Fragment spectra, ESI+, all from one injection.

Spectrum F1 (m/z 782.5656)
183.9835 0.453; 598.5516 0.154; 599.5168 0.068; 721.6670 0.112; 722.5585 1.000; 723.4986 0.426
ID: Tentative composition C44H81NO8P+. Eluted at 52.3 min.

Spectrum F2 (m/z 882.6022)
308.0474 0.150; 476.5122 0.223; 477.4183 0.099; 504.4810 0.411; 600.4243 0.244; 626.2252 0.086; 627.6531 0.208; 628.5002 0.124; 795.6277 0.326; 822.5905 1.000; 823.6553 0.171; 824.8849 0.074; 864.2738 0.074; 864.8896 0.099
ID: Tentative composition C45H89NO13P+. This ion alone may not settle the call. Eluted at 52.5 min.

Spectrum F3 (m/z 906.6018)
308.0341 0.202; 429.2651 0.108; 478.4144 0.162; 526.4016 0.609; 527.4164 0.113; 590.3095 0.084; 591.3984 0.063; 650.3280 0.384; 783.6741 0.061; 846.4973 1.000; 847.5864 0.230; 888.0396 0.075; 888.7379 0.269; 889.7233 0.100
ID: Tentative composition C47H89NO13P+. A better scan would help confirm this. Eluted at 52.6 min.

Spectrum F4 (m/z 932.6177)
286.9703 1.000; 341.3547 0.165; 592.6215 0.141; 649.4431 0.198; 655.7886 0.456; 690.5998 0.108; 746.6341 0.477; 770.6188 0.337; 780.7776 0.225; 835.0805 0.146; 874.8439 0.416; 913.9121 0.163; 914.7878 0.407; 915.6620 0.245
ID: Tentative composition C49H91NO13P+. Some main peaks are unassigned, so the spectrum may be mixed. Eluted at 52.6 min.

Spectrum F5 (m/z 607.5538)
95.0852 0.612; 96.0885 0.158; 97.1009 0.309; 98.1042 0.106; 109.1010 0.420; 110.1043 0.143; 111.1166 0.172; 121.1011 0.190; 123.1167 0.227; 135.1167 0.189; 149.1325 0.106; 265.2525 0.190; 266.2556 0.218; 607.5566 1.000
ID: Tentative composition C39H73O4+. Eluted at 52.7 min.

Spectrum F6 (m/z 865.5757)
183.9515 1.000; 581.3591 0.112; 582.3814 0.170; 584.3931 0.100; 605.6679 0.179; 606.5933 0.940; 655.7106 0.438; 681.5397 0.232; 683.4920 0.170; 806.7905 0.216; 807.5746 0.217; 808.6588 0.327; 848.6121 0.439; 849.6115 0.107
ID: Tentative composition C45H86O13P+. This ion alone may not settle the call. Some main peaks are unassigned, so the spectrum may be mixed. Eluted at 52.7 min.

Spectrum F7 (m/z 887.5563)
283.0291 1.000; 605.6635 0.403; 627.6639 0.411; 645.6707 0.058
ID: Tentative composition C45H85NaO13P+. A better scan would help confirm this. Eluted at 52.8 min.

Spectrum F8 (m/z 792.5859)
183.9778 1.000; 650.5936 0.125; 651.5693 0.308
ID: Tentative composition C46H83NO7P+. Eluted at 53.1 min.

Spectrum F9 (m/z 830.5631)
95.0853 0.044 C7H11+; 146.9818 1.000 C2H5NaO4P+; 184.0732 0.069; 339.2894 0.054 C21H39O3+; 625.5184 0.146; 647.5005 0.416
ID: C46H82NNaO8P+; most likely C46H82NO8P as [M+Na]+. No structure assigned. Eluted at 53.1 min.

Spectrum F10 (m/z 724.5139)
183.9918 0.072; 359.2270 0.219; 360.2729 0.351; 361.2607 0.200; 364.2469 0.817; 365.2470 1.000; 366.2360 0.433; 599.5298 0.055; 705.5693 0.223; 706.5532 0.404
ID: Tentative composition C41H73NO7P+. The selected precursor is its M+2 isotope peak. Eluted at 53.1 min.

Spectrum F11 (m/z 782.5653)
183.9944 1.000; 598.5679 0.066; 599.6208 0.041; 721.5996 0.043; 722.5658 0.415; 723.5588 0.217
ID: A weak lead: PC 36:4, C44H80NO8P, [M+H]+. Eluted at 53.2 min.

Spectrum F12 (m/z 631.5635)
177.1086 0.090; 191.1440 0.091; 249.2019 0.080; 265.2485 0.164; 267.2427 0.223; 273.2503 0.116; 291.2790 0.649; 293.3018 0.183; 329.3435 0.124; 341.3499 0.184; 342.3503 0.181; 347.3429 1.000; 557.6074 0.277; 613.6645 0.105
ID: Tentative composition C41H75O4+. Some main peaks are unassigned, so the spectrum may be mixed. Eluted at 53.3 min.

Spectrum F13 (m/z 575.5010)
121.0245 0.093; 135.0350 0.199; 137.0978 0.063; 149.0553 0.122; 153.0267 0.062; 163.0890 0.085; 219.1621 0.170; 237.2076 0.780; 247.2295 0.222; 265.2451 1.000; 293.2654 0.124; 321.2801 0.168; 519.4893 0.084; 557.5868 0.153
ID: Tentative composition C37H67O4+. A better scan would help confirm this. Some main peaks are unassigned, so the spectrum may be mixed. Eluted at 53.3 min.

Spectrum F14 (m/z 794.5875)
184.0299 1.000; 185.0083 0.292 C7H5O6+; 186.0309 0.058 C7H9NO3P+; 607.7174 0.090; 608.6859 0.069; 609.6524 0.185 C41H85O2+; 651.6105 0.113; 652.6919 0.106; 653.6537 0.519; 712.6165 0.192; 735.6968 0.046; 776.6769 0.049
ID: Tentative composition C42H85NO10P+. A better scan would help confirm this. Eluted at 53.4 min.

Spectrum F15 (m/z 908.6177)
287.0105 0.263 C14H8O5P+; 359.2740 0.183 C27H35+; 364.2799 0.497; 502.4628 0.142 C33H60NO2+; 504.4308 0.167; 626.3915 0.204; 627.5223 0.124; 628.4810 0.087; 649.6766 0.150; 722.6143 1.000 C40H84NO9+; 723.6926 0.162; 848.5878 0.532; 849.7073 0.118; 890.6535 0.150
ID: Tentative composition C47H91NO13P+. A better scan would help confirm this. Eluted at 53.4 min.

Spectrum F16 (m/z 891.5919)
583.5215 0.099 C36H72O3P+; 607.5054 0.106 C34H72O6P+; 631.6287 1.000; 708.6293 0.042; 709.5552 0.060 C42H78O6P+; 806.6312 0.099; 809.7225 0.075; 831.7249 0.043; 832.4954 0.075; 833.5500 0.048 C44H82O12P+ (C3H6O lost); 873.7892 0.242
ID: A weak lead: PI 38:2, C47H87O13P, [M+H]+. A better scan would help confirm this. Eluted at 53.5 min.

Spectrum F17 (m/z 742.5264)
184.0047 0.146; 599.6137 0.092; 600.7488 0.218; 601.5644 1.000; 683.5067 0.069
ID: Tentative composition C41H75NO8P+. The selected precursor is its M+2 isotope peak. Eluted at 53.5 min.

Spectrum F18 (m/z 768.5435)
146.9818 1.000 C2H5NaO4P+; 184.0733 0.577; 563.5034 0.475 C36H67O4+; 564.5068 0.092; 585.4851 0.657; 586.4885 0.127; 627.5261 0.056; 670.4744 0.040; 709.4772 0.185 C38H71NaO8P+ (C3H9N lost); 768.5519 0.061 C41H80NNaO8P+ (precursor)
ID: Tentative composition C41H80NNaO8P+. Eluted at 53.7 min.

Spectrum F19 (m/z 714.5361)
146.9818 0.831 C2H5NaO4P+; 184.0732 0.143; 211.2055 0.041 C14H27O+; 509.4921 0.832 C33H65O3+; 531.4738 0.236 C33H64NaO3+; 655.4668 1.000 C35H69NaO7P+ (C3H9N lost); 714.5389 0.075 C38H78NNaO7P+ (precursor)
ID: Likely the lipid PC O-30:0 (C38H78NO7P, [M+Na]+). Eluted at 53.9 min.

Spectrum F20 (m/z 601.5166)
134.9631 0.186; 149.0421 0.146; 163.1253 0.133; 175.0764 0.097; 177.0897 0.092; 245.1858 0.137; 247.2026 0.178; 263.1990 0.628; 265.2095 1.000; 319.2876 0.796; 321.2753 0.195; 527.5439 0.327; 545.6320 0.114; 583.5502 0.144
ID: Tentative composition C39H69O4+. Some main peaks are unassigned, so the spectrum may be mixed. Eluted at 54.2 min.

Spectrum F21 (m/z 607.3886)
95.0852 0.688 C7H11+; 96.0884 0.189; 97.1008 0.435 C7H13+; 109.1009 0.523 C8H13+; 110.1044 0.179; 111.1167 0.288 C8H15+; 121.1011 0.251 C9H13+; 123.1167 0.269 C9H15+; 135.1167 0.328 C10H15+; 265.2525 0.402 C18H33O+; 266.2555 0.421; 439.2029 0.359 C26H32O4P+; 495.2654 1.000 C30H40O4P+; 551.3277 0.468 C34H48O4P+ (C4H8 lost)
ID: C38H56O4P+; most likely C38H55O4P as [M+H]+. No structure assigned. Eluted at 54.2 min.
Chance of each structure for C38H55O4P [M+H]+: 15% CC(C)(C)c1ccc(OP(=O)(Oc2ccc(C(C)(C)C)cc2C(C)(C)C)Oc2ccc(C(C)(C)C)cc2C(C)(C)C)cc1 (in silico) | 6% (2-tert-butylphenyl) bis(2,4-ditert-butylphenyl) phosphate, CC(C)(C)c1ccc(OP(=O)(Oc2ccccc2C(C)(C)C)Oc2ccc(C(C)(C)C)cc2C(C)(C)C)c(C(C)(C)C)c1 | 79% not listed

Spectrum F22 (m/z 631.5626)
95.0852 0.451 C7H11+; 97.1008 0.174 C7H13+; 109.1010 0.320 C8H13+; 111.1167 0.089 C8H15+; 121.1011 0.119 C9H13+; 123.1167 0.177 C9H15+; 135.1167 0.095 C10H15+; 137.1324 0.091 C10H17+; 161.1324 0.124 C12H17+; 267.2682 0.086 C18H35O+; 273.2578 0.098 C20H33+; 341.3046 1.000 C21H41O3+; 395.3150 0.125 C24H43O4+; 631.5659 0.791 C41H75O4+ (precursor)
ID: C41H75O4+; most likely C41H76O5 as [M+H-H2O]+. No structure assigned. Class: Glycerolipids. Eluted at 54.3 min.

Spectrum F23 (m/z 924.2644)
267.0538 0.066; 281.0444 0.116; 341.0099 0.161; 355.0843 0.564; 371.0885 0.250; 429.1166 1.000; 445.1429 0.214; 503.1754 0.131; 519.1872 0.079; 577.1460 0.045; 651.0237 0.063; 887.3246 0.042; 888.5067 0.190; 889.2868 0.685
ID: Reads as siloxane background ion. A better scan would help confirm this. Eluted at 54.3 min.

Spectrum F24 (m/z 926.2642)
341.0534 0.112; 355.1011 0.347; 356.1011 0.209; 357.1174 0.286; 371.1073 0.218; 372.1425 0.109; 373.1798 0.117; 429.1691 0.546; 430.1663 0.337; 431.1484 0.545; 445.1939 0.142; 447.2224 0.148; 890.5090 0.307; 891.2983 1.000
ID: Reads as siloxane background ion. A better scan would help confirm this. Eluted at 54.4 min.

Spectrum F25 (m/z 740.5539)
146.9819 0.206 C2H5NaO4P+; 184.0733 0.052; 535.5084 0.318 C35H67O3+; 557.4903 0.146; 681.4821 1.000 C37H71NaO7P+ (C3H9N lost); 682.4858 0.087; 740.5563 0.290 C40H80NNaO7P+ (precursor)
ID: A weak lead: PC O-32:1, C40H80NO7P, [M+Na]+. Eluted at 54.4 min.

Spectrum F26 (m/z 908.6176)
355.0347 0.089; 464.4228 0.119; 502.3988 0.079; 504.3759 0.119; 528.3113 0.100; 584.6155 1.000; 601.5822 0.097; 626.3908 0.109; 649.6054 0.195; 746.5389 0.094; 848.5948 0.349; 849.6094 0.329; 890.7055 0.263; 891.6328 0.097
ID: Tentative composition C47H91NO13P+. A better scan would help confirm this. Eluted at 54.5 min.

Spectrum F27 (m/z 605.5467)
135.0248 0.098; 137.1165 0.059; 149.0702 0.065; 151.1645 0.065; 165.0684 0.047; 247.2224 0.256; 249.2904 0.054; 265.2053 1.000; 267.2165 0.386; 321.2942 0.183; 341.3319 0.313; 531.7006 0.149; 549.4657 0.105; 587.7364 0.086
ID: The ion is C39H73O4+. A better scan would help confirm this. Eluted at 54.6 min.

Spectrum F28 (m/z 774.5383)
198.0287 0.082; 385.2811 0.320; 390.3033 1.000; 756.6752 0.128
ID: Tentative composition C45H77NO7P+. Eluted at 55.2 min.

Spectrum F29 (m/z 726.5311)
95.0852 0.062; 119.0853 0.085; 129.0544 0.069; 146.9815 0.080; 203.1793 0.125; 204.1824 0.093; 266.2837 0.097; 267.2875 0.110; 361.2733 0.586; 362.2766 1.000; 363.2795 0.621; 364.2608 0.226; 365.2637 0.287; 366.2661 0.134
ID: Tentative composition C41H75NO7P+. The selected precursor is its M+2 isotope peak. Eluted at 55.2 min.

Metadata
Organism: Homo sapiens
Instrument: LTQ Orbitrap Velos
Material: Calu-3 2B4 cells
Time: 18 hours
Method: lipidomics, positive mode
Treatment: MERS-CoV delta16 mutant infection
Title: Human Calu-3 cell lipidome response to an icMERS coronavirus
